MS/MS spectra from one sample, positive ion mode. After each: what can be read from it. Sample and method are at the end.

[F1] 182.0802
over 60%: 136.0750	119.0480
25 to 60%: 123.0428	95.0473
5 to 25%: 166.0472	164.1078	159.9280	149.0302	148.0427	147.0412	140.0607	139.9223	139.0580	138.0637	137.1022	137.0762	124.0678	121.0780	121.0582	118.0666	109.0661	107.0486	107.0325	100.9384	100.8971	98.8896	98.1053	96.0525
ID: Likely formula C9H11NO3 ([M+H]+, ion C9H12NO3+). This scan alone may not settle the call. tR 24 s.
Structure candidates for C9H11NO3 [M+H]+, most likely first: Tyrosine, NC(Cc1ccc(O)cc1)C(=O)O 25%; o-Tyrosine, NC(Cc1ccccc1O)C(=O)O 6%; 3-Hydroxyphenylalanine, NC(Cc1cccc(O)c1)C(=O)O 3%; none of these 66%
Peak assignments: m/z 107.0486 C7H7O+ (loss of C2H5NO2); m/z 119.0480 C8H7O+ (loss of CH5NO2); m/z 123.0428 C7H7O2+ (loss of C2H5NO); m/z 136.0750 C8H10NO+ (loss of CH2O2)

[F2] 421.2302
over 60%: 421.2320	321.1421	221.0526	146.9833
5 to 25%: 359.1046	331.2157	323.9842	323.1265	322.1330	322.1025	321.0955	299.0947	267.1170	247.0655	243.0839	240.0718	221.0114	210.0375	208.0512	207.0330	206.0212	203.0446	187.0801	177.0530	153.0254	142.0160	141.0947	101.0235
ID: [M+Na]+ of C18H39O7P; best candidate, uncertain: Tri(butoxyethyl)phosphate, CCCCOCCOP(=O)(OCCOCCCC)OCCOCCCC. Class: Organic phosphoric acids and derivatives. tR 27 s.
Structure candidates for C18H39O7P [M+Na]+, most likely first: Tri(butoxyethyl)phosphate, CCCCOCCOP(=O)(OCCOCCCC)OCCOCCCC 62%; none of these 38%
Peak assignments: m/z 101.0235 C4H5O3+; m/z 146.9833 C4H4O4P+; m/z 321.1421 C12H27NaO6P+; m/z 421.2320 precursor

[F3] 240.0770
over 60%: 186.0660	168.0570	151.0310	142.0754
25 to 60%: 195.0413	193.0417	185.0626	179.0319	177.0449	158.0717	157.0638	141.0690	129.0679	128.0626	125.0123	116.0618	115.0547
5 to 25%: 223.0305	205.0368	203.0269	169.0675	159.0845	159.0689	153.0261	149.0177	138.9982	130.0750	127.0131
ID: The ion is C12H15ClNO2+. This scan alone may not settle the call. tR 32 s.

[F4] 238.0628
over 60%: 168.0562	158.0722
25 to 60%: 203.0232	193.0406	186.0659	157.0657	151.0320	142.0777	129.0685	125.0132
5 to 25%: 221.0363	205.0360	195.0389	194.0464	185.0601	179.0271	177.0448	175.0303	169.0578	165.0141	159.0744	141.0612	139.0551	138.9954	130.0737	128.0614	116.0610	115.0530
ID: Ion formula probably C12H13ClNO2+. The call may need more than this one scan. tR 35 s.
Structure candidates for C12H12ClNO2 [M+H]+, most likely first: 4-amino-4-(2-chlorophenyl)cyclohexane-1,3-dione, NC1(c2ccccc2Cl)CCC(=O)CC1=O 12%; none of these 88%
Peak assignments: m/z 115.0530 C9H7+; m/z 129.0685 C10H9+; m/z 138.9954 C7H4ClO+ (loss of C5H9NO); m/z 139.0551 C11H7+ (loss of CH6ClNO2); m/z 168.0562 C9H11ClN+ (loss of C3H2O2); m/z 175.0303 C11H8Cl+ (loss of CH5NO2); m/z 177.0448 C11H10Cl+ (loss of CH3NO2); m/z 193.0406 C11H10ClO+ (loss of CH3NO); m/z 221.0363 C12H10ClO2+ (loss of NH3)

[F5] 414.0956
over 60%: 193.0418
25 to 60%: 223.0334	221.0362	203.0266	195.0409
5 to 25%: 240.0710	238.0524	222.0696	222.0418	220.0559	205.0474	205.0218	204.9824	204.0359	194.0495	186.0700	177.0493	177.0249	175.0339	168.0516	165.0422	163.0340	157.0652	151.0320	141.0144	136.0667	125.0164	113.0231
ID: Low-mass fragments fit 113.0231 C5H5O3+. Candidate ion formulas, none certain: C16H20N3O8S+ 0.40. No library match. tR 38 s.

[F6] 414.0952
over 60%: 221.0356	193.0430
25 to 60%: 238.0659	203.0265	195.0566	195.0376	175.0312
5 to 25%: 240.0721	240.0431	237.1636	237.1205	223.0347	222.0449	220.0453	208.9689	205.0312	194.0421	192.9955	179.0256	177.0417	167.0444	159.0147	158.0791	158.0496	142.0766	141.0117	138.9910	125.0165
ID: Mass differences fit C6H8O6 to 238.0659. Candidate ion formulas, none certain: C16H20N3O8S+ 0.47. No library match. tR 39 s.

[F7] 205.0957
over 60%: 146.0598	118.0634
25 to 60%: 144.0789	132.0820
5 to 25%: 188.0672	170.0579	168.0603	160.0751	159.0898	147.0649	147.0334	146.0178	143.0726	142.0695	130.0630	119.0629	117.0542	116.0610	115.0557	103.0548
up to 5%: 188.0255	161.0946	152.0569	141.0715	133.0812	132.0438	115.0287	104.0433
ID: Ion formula probably C11H13N2O2+. This scan alone may not settle the call. tR 47 s.

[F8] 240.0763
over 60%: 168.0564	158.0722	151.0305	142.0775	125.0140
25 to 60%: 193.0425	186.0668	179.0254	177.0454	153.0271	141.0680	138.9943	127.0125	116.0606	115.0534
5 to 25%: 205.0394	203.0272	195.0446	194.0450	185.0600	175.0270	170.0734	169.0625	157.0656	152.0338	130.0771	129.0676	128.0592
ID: Mass differences fit H2O + NH3 to 205.0394. Candidate ion formulas, none certain: C12H15ClNO2+ 0.21. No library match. tR 48 s.

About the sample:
Source given for the study: animalia
Mass spectrometer: maXis
Preparation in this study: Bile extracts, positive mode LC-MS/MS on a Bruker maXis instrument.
Material: bile
Method: positive mode LC-MS/MS, maXis
Dataset: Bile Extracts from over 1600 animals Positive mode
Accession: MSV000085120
